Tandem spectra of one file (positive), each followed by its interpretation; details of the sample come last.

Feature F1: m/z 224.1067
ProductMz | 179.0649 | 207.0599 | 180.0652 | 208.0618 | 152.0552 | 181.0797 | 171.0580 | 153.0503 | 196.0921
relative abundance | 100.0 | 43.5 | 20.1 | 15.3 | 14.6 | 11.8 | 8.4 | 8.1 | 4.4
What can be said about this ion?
The ion is C13H15NNaO+. This ion alone may not settle the call. Much of the strong signal is not assigned to this ion. RT 181 s.

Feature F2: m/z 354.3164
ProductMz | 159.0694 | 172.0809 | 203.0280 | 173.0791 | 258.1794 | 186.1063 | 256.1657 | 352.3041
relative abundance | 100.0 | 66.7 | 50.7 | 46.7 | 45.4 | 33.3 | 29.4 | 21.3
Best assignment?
The ion is C23H41NNa+. This ion alone may not settle the call. RT 346 s.

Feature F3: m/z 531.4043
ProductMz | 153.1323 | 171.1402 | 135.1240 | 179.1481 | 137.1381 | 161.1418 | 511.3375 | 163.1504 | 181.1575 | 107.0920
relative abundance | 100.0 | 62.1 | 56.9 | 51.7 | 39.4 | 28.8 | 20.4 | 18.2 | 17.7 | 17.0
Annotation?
Tentative composition C33H55O5+. A better scan would help confirm this. Much of the strong signal is not assigned to this ion. RT 334 s.

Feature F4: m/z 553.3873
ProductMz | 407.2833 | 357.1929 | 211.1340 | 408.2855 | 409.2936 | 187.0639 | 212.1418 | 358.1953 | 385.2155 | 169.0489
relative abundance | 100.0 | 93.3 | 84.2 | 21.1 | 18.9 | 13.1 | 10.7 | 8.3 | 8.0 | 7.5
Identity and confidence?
Tentative composition C33H54NaO5+. This ion alone may not settle the call. (p = 0.83). RT 333 s.
Peaks:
211.1340 = C12H19O3+
407.2833 = C24H39O5+

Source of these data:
Sample origin: Pseudomonas aeruginosa
MS platform: microTOF LC
Sample: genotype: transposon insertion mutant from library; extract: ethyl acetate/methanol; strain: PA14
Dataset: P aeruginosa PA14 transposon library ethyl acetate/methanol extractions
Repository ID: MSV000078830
